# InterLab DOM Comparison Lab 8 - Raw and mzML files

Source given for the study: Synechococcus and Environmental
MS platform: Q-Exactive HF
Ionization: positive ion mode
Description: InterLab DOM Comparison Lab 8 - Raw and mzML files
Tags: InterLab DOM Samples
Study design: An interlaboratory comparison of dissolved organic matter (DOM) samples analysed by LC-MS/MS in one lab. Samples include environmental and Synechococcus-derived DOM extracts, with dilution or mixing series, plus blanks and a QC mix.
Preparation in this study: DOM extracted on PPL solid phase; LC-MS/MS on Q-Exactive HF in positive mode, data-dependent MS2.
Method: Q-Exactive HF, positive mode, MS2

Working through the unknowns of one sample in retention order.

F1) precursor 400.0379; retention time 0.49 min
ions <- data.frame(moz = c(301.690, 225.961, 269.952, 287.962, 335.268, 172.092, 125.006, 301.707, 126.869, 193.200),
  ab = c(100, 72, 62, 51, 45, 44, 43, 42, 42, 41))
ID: Reads as inorganic or metal-containing ion. Estimated probability 0.80.

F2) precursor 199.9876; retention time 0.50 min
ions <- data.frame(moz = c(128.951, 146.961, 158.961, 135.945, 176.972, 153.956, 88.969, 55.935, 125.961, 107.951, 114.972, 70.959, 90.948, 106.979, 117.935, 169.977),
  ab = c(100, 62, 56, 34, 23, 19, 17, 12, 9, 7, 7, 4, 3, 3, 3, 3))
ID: Reads as inorganic or metal-containing ion. Estimated probability 0.80.

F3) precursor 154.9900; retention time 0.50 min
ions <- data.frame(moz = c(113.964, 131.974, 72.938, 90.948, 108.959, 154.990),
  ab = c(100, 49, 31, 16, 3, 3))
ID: Reads as inorganic or metal-containing ion. Estimated probability 0.80.

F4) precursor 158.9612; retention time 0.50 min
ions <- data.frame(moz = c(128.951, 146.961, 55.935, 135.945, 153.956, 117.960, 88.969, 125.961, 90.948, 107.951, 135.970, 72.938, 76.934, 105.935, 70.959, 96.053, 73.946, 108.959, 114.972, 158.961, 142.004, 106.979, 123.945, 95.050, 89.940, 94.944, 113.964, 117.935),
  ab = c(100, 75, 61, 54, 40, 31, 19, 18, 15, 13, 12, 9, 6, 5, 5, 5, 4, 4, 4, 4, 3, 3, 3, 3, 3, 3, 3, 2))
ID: Reads as inorganic or metal-containing ion. Estimated probability 0.80.

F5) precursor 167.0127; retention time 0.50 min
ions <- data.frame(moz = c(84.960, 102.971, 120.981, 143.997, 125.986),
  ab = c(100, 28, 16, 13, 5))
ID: Reads as inorganic or metal-containing ion. Estimated probability 0.80.

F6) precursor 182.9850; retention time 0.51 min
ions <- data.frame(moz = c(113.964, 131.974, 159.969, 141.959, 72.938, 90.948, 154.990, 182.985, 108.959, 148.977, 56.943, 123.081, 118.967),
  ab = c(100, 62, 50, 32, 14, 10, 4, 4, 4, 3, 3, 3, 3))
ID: Reads as inorganic or metal-containing ion. Estimated probability 0.80.

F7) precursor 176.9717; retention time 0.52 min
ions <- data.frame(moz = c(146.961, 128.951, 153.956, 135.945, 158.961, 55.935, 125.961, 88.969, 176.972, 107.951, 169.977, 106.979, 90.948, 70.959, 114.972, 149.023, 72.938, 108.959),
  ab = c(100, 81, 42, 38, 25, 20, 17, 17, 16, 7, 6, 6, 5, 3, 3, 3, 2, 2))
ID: Reads as inorganic or metal-containing ion. Estimated probability 0.80.

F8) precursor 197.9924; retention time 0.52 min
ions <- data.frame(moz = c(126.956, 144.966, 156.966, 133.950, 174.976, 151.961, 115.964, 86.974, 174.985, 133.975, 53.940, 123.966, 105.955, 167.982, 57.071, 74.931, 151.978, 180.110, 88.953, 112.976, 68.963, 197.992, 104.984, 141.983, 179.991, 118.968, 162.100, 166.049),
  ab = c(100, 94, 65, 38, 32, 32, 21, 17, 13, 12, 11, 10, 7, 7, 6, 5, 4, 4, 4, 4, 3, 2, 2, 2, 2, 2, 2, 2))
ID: Reads as inorganic or metal-containing ion. Estimated probability 0.80.

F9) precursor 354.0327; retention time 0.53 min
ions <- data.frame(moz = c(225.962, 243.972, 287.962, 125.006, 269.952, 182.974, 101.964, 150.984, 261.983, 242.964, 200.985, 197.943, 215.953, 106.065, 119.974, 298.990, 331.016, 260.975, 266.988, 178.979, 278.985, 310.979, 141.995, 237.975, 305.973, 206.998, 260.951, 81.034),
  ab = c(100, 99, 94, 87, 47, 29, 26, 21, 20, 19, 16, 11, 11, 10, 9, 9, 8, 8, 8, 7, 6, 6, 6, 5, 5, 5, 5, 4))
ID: Reads as inorganic or metal-containing ion. Estimated probability 0.80.

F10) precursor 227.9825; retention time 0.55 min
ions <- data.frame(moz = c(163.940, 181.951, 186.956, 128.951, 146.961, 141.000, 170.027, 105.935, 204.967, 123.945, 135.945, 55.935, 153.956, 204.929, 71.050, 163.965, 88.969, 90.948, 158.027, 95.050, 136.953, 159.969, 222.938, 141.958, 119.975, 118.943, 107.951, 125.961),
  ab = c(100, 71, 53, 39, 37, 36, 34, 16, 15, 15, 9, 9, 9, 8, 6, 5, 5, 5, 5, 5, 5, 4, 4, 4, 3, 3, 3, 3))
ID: Reads as inorganic or metal-containing ion. Estimated probability 0.80.

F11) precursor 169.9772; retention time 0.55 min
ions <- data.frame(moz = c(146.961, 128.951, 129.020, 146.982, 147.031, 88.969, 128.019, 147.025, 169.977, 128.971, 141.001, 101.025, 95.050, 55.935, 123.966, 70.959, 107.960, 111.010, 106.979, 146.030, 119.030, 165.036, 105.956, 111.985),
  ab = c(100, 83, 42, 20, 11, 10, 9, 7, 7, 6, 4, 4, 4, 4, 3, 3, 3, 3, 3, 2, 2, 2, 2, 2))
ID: Reads as inorganic or metal-containing ion. Estimated probability 0.80.

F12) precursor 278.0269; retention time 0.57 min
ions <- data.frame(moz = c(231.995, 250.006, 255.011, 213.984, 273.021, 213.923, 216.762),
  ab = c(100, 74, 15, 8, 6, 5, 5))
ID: Reads as metal adduct ion. Estimated probability 0.59.

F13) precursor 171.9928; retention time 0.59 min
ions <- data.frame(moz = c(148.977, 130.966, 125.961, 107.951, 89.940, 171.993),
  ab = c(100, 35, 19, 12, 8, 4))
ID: Reads as inorganic or metal-containing ion. Estimated probability 0.80.

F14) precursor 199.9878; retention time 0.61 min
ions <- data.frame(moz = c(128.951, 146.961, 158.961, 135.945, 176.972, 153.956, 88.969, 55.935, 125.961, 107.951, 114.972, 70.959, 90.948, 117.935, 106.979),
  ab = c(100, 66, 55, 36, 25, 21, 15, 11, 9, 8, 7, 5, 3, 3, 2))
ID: Reads as inorganic or metal-containing ion. Estimated probability 0.80.

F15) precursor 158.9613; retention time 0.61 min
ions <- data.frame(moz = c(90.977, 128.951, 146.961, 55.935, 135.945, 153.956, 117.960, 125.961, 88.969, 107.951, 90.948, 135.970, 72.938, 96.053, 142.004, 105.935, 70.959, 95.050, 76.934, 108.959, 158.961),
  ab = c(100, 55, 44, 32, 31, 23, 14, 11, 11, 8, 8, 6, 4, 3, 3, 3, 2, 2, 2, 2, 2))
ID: Reads as inorganic or metal-containing ion. Estimated probability 0.80.

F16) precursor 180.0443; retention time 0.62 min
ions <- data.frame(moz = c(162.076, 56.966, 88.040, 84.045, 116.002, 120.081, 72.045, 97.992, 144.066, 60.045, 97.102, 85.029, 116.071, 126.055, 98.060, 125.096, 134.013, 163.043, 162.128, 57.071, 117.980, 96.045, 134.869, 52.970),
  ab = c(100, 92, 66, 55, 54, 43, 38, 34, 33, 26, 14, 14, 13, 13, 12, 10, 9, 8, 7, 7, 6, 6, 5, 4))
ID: Probably not a sample metabolite as such: calcium adduct ion, CaC6H10N3O+. This scan alone may not settle the call. Estimated probability 0.76.

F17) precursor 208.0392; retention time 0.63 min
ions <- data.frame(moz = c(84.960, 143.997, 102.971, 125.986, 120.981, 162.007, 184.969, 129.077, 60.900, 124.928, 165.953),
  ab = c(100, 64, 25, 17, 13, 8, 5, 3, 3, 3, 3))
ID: Probably not a sample metabolite as such: calcium adduct ion, CaC7H10N3O2+. Estimated probability 0.80.

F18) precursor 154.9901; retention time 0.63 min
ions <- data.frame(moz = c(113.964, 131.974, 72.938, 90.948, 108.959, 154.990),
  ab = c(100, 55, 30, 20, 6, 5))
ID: Reads as inorganic or metal-containing ion. Estimated probability 0.80.

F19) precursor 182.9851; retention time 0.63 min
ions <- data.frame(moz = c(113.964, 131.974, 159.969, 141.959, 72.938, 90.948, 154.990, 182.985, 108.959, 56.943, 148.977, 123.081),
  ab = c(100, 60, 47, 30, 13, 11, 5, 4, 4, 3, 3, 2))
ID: Reads as inorganic or metal-containing ion. Estimated probability 0.80.
